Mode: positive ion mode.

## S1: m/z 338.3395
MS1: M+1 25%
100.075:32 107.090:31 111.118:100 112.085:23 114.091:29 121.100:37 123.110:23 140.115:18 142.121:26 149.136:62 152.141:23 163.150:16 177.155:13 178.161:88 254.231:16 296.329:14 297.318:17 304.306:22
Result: Ion formula probably C22H44NO+. A better scan would help confirm this. Much of the strong signal is not assigned to this ion. Elutes at 3.3 min. CE 20.

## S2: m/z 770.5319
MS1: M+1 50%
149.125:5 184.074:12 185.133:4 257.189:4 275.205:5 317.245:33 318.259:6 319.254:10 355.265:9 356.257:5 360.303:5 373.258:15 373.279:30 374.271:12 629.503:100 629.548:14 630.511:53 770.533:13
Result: Ion formula probably C42H77NO9P+. A better scan would help confirm this. (p = 0.73). Elutes at 3.3 min. CE 20.
Peaks: 185.133 = C14H17+; 257.189 = C18H25O+; 355.265 = C24H35O2+; 373.258 = C20H37O6+; 373.279 = C27H35N+•; 374.271 = C23H36NO3+; 629.503 = C40H70O3P+; 629.548 = C41H73O4+; 630.511 = C39H68NO5+; 770.533 = C42H77NO9P+ precursor

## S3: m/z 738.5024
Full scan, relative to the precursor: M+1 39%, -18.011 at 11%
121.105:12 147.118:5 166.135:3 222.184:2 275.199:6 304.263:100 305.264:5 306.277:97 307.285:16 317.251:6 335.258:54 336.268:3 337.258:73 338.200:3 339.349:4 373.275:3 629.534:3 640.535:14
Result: Ion formula probably C41H73NO8P+. (p = 0.75). Elutes at 3.3 min. CE 20.
Peaks: 147.118 = C11H15+; 275.199 = C18H27O2+; 304.263 = C20H34NO+; 306.277 = C20H36NO+; 335.258 = C21H35O3+

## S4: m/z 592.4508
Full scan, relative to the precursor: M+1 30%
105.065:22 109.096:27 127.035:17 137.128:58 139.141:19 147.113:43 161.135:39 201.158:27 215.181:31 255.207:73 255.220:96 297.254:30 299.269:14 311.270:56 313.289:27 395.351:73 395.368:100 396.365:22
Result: Ion formula probably C35H62NO6+. A better scan would help confirm this. Much of the strong signal is not assigned to this ion. Elutes at 3.3 min. CE 20.

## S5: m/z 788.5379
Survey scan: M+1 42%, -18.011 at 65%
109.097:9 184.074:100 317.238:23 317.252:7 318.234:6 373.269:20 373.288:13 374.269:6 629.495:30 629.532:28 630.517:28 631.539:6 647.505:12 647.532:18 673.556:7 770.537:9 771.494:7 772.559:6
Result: Ion formula probably C42H79NO10P+. (p = 0.86). Elutes at 3.3 min. CE 20.
Peaks: 184.074 = C5H15NO4P+; 374.269 = C23H36NO3+; 629.532 = C37H73O7+; 630.517 = C40H71O3P+•; 631.539 = C37H76O5P+; 673.556 = C39H78O6P+; 770.537 = C42H77NO9P+ (H2O lost)

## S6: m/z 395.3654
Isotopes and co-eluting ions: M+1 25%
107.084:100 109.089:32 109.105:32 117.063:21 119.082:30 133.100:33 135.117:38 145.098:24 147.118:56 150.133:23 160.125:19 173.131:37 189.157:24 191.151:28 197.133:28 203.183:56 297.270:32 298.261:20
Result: Ion formula probably C29H47+. A better scan would help confirm this. Much of the strong signal is not assigned to this ion. Elutes at 3.3 min. CE 20.

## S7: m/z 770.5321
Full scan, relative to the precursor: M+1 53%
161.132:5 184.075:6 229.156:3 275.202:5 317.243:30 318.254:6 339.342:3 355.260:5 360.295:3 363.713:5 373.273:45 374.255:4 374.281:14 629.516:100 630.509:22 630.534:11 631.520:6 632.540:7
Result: Ion formula probably C42H77NO9P+. A better scan would help confirm this. (p = 0.73). Elutes at 3.4 min. CE 20.
Peaks: 161.132 = C12H17+; 184.075 = C12H10NO+; 275.202 = C18H27O2+; 355.260 = C17H40O5P+; 373.273 = C24H37O3+; 374.281 = C20H41NO3P+; 629.516 = C40H69O5+; 630.509 = C39H68NO5+; 631.520 = C40H72O3P+

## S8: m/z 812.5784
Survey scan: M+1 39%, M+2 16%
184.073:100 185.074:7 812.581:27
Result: Likely formula C45H82NO9P ([M+H]+, ion C45H83NO9P+). Class: Glycerophospholipids. (p = 0.81). Elutes at 3.4 min. CE 20.
Peaks: 184.073 = C5H15NO4P+; 812.581 = C45H83NO9P+ precursor

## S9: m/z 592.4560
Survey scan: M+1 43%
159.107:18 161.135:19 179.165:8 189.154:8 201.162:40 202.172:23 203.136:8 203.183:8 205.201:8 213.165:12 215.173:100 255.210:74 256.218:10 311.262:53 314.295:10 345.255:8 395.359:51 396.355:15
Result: Ion formula probably C35H62NO6+. A better scan would help confirm this. Elutes at 3.3 min. CE 20.

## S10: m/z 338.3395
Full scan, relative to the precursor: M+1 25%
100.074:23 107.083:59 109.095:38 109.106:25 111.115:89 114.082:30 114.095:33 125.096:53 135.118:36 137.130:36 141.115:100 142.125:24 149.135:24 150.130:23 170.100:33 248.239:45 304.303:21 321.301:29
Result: Ion formula probably C22H44NO+. Much of the strong signal is not assigned to this ion. Elutes at 3.3 min. CE 20.

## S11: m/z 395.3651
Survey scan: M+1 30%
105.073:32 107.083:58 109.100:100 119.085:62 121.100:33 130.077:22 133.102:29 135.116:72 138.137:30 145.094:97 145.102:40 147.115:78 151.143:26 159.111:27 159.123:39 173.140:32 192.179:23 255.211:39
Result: Ion formula probably C29H47+. Much of the strong signal is not assigned to this ion. Elutes at 3.3 min. CE 20.

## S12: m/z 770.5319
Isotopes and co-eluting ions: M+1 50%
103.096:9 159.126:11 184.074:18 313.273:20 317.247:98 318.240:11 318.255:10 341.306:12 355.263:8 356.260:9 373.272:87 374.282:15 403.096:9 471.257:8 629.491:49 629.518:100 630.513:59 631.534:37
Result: Ion formula probably C42H77NO9P+. (p = 0.56). Elutes at 3.3 min. CE 20.
Peaks: 184.074 = C5H15NO4P+; 313.273 = C19H37O3+; 317.247 = C21H33O2+; 341.306 = C21H41O3+; 356.260 = C23H34NO2+; 373.272 = C24H37O3+; 374.282 = C20H41NO3P+; 629.491 = C36H70O6P+; 629.518 = C40H69O5+

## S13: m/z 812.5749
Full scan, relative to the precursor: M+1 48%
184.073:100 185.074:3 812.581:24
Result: Ion formula probably C45H83NO9P+. Elutes at 3.3 min. CE 20.
Peaks: 184.073 = C5H15NO4P+; 812.581 = C45H83NO9P+ precursor

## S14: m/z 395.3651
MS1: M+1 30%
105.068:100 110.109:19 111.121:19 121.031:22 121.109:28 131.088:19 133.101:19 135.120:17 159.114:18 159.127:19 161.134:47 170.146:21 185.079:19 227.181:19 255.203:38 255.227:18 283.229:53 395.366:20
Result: Ion formula probably C29H47+. A better scan would help confirm this. Much of the strong signal is not assigned to this ion. Elutes at 3.3 min. CE 20.

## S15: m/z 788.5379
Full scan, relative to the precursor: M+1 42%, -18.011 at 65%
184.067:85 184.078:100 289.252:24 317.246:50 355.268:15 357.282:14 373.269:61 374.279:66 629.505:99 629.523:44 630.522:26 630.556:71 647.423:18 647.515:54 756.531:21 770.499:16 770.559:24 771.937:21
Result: Ion formula probably C42H79NO10P+. A better scan would help confirm this. (p = 0.84). Elutes at 3.3 min. CE 20.
Peaks: 289.252 = C20H33O+; 317.246 = C21H33O2+; 374.279 = C24H38O3+•; 629.505 = C40H70O3P+; 630.522 = C36H73NO5P+; 647.515 = C40H72O4P+

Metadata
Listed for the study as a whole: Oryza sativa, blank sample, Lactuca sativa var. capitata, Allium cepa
Instrument: Waters Xevo G2 Q-Tof
This injection: organism: Ricinus communis; growth med: soil (promix and vermiculite); tissue: leaf, stem
Title: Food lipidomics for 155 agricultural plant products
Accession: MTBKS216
